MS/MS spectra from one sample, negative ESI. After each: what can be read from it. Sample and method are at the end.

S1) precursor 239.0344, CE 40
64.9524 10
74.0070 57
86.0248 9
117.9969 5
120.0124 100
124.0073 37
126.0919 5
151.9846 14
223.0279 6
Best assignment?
Ion formula probably C6H11N2O6S-. The spectrum may be mixed. It comes off at 9.9 min.

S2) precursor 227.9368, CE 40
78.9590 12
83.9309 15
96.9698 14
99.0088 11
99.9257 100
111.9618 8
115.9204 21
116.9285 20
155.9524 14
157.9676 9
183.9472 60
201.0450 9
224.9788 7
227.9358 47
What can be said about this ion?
Reads as inorganic or metal-containing ion. It comes off at 9.9 min.

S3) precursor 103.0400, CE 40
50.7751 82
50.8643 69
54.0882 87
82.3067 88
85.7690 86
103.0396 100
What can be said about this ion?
Composition C4H7O3-; not identified further. This scan alone may not settle the call. Some main peaks are unassigned, so the spectrum may be mixed. It comes off at 9.9 min.

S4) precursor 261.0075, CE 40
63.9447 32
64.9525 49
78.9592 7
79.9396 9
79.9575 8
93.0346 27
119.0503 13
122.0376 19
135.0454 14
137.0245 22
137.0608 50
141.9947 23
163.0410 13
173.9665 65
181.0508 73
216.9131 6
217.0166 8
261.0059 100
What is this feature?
Ion formula probably C9H9O7S-. The spectrum may be mixed. It comes off at 9.9 min.

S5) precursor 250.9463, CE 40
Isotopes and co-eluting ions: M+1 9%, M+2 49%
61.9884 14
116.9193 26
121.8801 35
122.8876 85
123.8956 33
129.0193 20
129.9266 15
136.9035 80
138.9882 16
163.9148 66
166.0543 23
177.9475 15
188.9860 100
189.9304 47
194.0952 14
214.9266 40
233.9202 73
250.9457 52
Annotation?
Reads as inorganic or metal-containing ion. It comes off at 9.9 min.

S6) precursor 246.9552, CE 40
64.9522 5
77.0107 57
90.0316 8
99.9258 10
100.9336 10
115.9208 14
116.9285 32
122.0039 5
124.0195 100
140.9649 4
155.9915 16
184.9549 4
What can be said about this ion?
Reads as inorganic or metal-containing ion. The spectrum may be mixed. It comes off at 9.9 min.

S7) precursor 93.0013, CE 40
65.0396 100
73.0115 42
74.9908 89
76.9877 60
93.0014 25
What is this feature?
Ion formula probably C2H5O2S-. This ion alone may not settle the call. The spectrum may be mixed. It comes off at 9.9 min.

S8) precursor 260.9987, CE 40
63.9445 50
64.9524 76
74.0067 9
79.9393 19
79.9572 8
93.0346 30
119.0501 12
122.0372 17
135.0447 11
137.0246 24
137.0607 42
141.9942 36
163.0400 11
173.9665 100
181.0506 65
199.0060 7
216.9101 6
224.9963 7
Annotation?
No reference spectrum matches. No confident formula. The spectrum may be mixed. It comes off at 9.9 min.

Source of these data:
Instrument: Thermo Q Exactive HF-X Orbitrap
Method: negative ion data-dependent MS/MS
Run type: pooled QC
Run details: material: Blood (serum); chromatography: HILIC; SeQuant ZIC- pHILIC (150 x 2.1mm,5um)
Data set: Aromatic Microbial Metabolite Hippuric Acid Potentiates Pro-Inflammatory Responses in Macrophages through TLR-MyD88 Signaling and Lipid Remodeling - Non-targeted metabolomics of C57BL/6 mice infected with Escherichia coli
